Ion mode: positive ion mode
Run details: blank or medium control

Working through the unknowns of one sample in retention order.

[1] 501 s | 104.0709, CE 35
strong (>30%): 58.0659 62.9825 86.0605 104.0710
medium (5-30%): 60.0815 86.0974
Likely formula C4H9NO2 ([M+H]+, ion C4H10NO2+).
Peaks: m/z 104.0710 C4H10NO2+ (precursor); m/z 86.0605 C4H8NO+ (loss of H2O); m/z 60.0815 C3H10N+ (loss of CO2); m/z 58.0659 C3H8N+ (loss of CH2O2)

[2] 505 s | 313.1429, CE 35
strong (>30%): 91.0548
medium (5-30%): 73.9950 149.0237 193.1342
[M+H]+ of C19H20O4; probably Benzyl butyl phthalate, CCCCOC(=O)c1ccccc1C(=O)OCc1ccccc1 or a near isomer.
Peaks: m/z 149.0237 C8H5O3+; m/z 91.0548 C7H7+
Structure candidates for C19H20O4 [M+H]+, most likely first: 86% Benzyl butyl phthalate, CCCCOC(=O)c1ccccc1C(=O)OCc1ccccc1; 14% other

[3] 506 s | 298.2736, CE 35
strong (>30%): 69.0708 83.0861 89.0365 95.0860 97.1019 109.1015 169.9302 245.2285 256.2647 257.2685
Best ion formula, uncertain: C18H36NO2+.
Peaks: m/z 256.2647 C16H34NO+ (loss of C2H2O); m/z 245.2285 C18H29+ (loss of 2 H2O + NH3); m/z 109.1015 C8H13+; m/z 97.1019 C7H13+; m/z 95.0860 C7H11+; m/z 83.0861 C6H11+; m/z 69.0708 C5H9+

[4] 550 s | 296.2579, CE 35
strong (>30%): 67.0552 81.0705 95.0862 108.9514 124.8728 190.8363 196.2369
Best ion formula, uncertain: C18H34NO2+.
Peaks: m/z 95.0862 C7H11+; m/z 81.0705 C6H9+; m/z 67.0552 C5H7+

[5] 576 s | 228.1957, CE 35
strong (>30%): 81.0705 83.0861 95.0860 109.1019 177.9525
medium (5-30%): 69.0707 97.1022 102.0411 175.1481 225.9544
Ion formula C13H26NO2+; adduct and structure open. A better scan would help confirm this.
Peaks: m/z 175.1481 C13H19+ (loss of 2 H2O + NH3); m/z 109.1019 C8H13+; m/z 97.1022 C7H13+; m/z 95.0860 C7H11+; m/z 83.0861 C6H11+; m/z 81.0705 C6H9+; m/z 69.0707 C5H9+

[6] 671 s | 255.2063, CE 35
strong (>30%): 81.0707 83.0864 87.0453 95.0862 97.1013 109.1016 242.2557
Best ion formula, uncertain: C14H27N2O2+.
Peaks: m/z 109.1016 C8H13+; m/z 97.1013 C7H13+; m/z 95.0862 C7H11+; m/z 87.0453 C4H7O2+; m/z 83.0864 C6H11+; m/z 81.0707 C6H9+

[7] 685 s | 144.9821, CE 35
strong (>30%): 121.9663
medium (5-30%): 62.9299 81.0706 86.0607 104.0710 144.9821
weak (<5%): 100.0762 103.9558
Likely inorganic or metal-containing ion.

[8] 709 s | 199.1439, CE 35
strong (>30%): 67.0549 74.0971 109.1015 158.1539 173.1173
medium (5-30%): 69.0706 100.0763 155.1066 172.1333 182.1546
Ion formula C10H19N2O2+; adduct and structure open.
Peaks: m/z 172.1333 C9H18NO2+ (loss of HCN); m/z 155.1066 C9H15O2+ (loss of CH4N2); m/z 109.1015 C8H13+ (loss of C2H6N2O2); m/z 100.0763 C5H10NO+ (loss of C5H9NO); m/z 74.0971 C4H12N+; m/z 69.0706 C5H9+; m/z 67.0549 C5H7+

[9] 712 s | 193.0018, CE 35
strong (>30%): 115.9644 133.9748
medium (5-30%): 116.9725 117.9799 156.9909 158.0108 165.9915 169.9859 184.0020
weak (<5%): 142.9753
Likely inorganic or metal-containing ion.

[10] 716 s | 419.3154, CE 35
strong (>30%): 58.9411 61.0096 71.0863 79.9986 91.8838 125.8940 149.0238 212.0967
Best ion formula, uncertain: C26H43O4+. Much of the strong signal is not assigned to this ion. The spectrum may be mixed.

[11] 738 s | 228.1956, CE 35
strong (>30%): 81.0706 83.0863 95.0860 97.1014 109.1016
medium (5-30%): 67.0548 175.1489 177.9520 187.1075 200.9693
Best ion formula, uncertain: C13H26NO2+.
Peaks: m/z 175.1489 C13H19+ (loss of 2 H2O + NH3); m/z 109.1016 C8H13+; m/z 97.1014 C7H13+; m/z 95.0860 C7H11+; m/z 83.0863 C6H11+; m/z 81.0706 C6H9+; m/z 67.0548 C5H7+

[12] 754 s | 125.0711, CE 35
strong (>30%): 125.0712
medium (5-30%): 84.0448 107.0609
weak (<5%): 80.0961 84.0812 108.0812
Best ion formula, uncertain: C6H9N2O+.
Peaks: m/z 125.0712 C6H9N2O+ (precursor); m/z 107.0609 C6H7N2+ (loss of H2O); m/z 84.0448 C4H6NO+ (loss of C2H3N)

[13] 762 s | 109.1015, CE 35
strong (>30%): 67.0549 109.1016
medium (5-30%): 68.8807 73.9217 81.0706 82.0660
Best ion formula, uncertain: C8H13+. May be an in-source fragment.
Peaks: m/z 109.1016 C8H13+ (precursor); m/z 81.0706 C6H9+ (loss of C2H4); m/z 67.0549 C5H7+ (loss of C3H6)

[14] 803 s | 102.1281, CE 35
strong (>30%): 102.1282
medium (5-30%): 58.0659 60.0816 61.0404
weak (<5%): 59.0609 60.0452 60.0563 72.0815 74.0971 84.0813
Ion formula C6H16N+; adduct and structure open. Likely class: Organonitrogen compounds.
Peaks: m/z 102.1282 C6H16N+ (precursor); m/z 74.0971 C4H12N+ (loss of C2H4); m/z 72.0815 C4H10N+ (loss of C2H6); m/z 60.0816 C3H10N+ (loss of C3H6); m/z 58.0659 C3H8N+ (loss of C3H8)

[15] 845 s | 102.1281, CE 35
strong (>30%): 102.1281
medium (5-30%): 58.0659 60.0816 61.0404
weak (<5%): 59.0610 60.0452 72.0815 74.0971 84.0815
Ion formula C6H16N+; adduct and structure open.
Peaks: m/z 102.1281 C6H16N+ (precursor); m/z 74.0971 C4H12N+ (loss of C2H4); m/z 72.0815 C4H10N+ (loss of C2H6); m/z 60.0816 C3H10N+ (loss of C3H6); m/z 58.0659 C3H8N+ (loss of C3H8)

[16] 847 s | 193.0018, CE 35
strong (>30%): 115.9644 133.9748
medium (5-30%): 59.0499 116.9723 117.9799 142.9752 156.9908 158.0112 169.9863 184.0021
Likely inorganic or metal-containing ion.

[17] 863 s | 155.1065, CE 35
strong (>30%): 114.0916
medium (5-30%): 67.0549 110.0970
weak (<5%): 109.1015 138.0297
Best ion formula, uncertain: C9H15O2+. May be an in-source fragment. Much of the strong signal is not assigned to this ion. The spectrum may be mixed.

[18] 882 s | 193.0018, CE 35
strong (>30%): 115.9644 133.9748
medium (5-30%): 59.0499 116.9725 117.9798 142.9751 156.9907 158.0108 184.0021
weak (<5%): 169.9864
Likely inorganic or metal-containing ion.

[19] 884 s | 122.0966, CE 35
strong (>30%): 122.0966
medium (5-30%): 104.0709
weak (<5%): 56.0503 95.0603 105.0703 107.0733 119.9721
Likely formula C8H11N ([M+H]+, ion C8H12N+).

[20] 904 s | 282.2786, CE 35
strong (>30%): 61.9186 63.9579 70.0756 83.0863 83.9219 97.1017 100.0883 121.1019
Best ion formula, uncertain: C18H36NO+.
Peaks: m/z 121.1019 C9H13+; m/z 97.1017 C7H13+; m/z 83.0863 C6H11+

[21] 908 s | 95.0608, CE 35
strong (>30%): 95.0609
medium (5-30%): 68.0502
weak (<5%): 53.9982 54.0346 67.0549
Likely formula C5H6N2 ([M+H]+, ion C5H7N2+).
Peaks: m/z 95.0609 C5H7N2+ (precursor); m/z 68.0502 C4H6N+ (loss of HCN); m/z 54.0346 C3H4N+ (loss of C2H3N)
Structure candidates for C5H6N2 [M+H]+, most likely first: 15% Glutaronitrile, N#CCCCC#N; 7% 2-methylpyrazine, Cc1cnccn1; 78% other

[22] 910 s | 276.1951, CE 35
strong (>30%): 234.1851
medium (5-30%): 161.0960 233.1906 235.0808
Best ion formula, uncertain: C17H26NO2+.
Peaks: m/z 234.1851 C15H24NO+ (loss of C2H2O); m/z 233.1906 C16H25O+ (loss of HNCO); m/z 161.0960 C11H13O+

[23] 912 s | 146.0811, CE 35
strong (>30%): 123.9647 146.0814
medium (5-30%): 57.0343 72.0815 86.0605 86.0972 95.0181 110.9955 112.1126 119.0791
Best ion formula, uncertain: C6H12NO3+.

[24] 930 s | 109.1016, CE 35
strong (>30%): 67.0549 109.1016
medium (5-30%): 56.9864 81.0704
Best ion formula, uncertain: C8H13+.
Peaks: m/z 109.1016 C8H13+ (precursor); m/z 81.0704 C6H9+ (loss of C2H4); m/z 67.0549 C5H7+ (loss of C3H6)
Structure candidates, most likely first: 5% 5-methylhepta-1,3,4-triene, C=CC=C=C(C)CC as [M+H]+; 4% octa-1,5,6-triene, C=CCCC=C=CC as [M+H]+; 4% Oct-1-en-3-one, C=CC(=O)CCCCC as [M+H-H2O]+; 87% other

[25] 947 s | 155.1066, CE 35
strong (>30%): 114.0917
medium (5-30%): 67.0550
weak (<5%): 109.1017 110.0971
Best ion formula, uncertain: C9H15O2+. Another ion of the same compound would help confirm this. Much of the strong signal is not assigned to this ion. The spectrum may be mixed.

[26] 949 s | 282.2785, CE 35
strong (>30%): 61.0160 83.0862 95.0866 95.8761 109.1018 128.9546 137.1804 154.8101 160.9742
Best ion formula, uncertain: C18H36NO+. Much of the strong signal is not assigned to this ion.

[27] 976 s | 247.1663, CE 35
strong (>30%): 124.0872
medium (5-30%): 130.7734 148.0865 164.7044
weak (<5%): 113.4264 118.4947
Best ion formula, uncertain: C12H19N6+.
Peaks: m/z 148.0865 C8H10N3+ (loss of C4H9N3); m/z 124.0872 C6H10N3+

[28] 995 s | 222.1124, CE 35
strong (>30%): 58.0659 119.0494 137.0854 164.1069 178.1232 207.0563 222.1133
Best ion formula, uncertain: C12H16NO3+. This spectrum alone may not be enough to confirm it.
Peaks: m/z 222.1133 C12H16NO3+ (precursor); m/z 178.1232 C11H16NO+ (loss of CO2); m/z 164.1069 C10H14NO+ (loss of C2H2O2); m/z 119.0494 C8H7O+; m/z 58.0659 C3H8N+

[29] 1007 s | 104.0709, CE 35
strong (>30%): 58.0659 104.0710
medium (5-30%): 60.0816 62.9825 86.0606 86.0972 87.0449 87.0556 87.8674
Likely formula C4H9NO2 ([M+H]+, ion C4H10NO2+).
Peaks: m/z 104.0710 C4H10NO2+ (precursor); m/z 87.0449 C4H7O2+ (loss of NH3); m/z 86.0606 C4H8NO+ (loss of H2O); m/z 60.0816 C3H10N+ (loss of CO2); m/z 58.0659 C3H8N+ (loss of CH2O2)

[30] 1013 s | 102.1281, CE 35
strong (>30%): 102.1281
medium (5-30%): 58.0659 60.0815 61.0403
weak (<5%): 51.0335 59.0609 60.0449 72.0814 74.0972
Likely formula C6H15N ([M+H]+, ion C6H16N+).
Peaks: m/z 102.1281 C6H16N+ (precursor); m/z 74.0972 C4H12N+ (loss of C2H4); m/z 72.0814 C4H10N+ (loss of C2H6); m/z 60.0815 C3H10N+ (loss of C3H6); m/z 58.0659 C3H8N+ (loss of C3H8)
Structure candidates for C6H15N [M+H]+, most likely first: 35% Triethylamine, CCN(CC)CC; 65% other

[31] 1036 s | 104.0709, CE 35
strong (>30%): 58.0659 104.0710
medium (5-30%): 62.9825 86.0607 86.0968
Likely formula C4H9NO2 ([M+H]+, ion C4H10NO2+).
Peaks: m/z 104.0710 C4H10NO2+ (precursor); m/z 86.0607 C4H8NO+ (loss of H2O); m/z 58.0659 C3H8N+ (loss of CH2O2)

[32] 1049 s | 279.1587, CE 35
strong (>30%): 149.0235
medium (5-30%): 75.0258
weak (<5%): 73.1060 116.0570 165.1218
Best ion formula, uncertain: C16H23O4+.
Peaks: m/z 149.0235 C8H5O3+
Structure candidates for C16H22O4 [M+H]+, most likely first: 26% Diisobutyl phthalate, CC(C)COC(=O)c1ccccc1C(=O)OCC(C)C; 6% Dibutyl phthalate, CCCCOC(=O)c1ccccc1C(=O)OCCCC; 4% Octyl hydrogen phthalate, CCCCCCCCOC(=O)c1ccccc1C(=O)O; 3% MEHP, CCCCC(CC)COC(=O)c1ccccc1C(=O)O; 61% other

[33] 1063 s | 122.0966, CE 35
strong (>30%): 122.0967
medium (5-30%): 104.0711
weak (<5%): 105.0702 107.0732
Best ion formula, uncertain: C8H12N+.

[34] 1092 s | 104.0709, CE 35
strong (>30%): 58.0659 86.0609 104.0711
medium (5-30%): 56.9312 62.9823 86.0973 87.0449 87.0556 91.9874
Likely formula C4H9NO2 ([M+H]+, ion C4H10NO2+).
Peaks: m/z 104.0711 C4H10NO2+ (precursor); m/z 87.0449 C4H7O2+ (loss of NH3); m/z 86.0609 C4H8NO+ (loss of H2O); m/z 58.0659 C3H8N+ (loss of CH2O2)
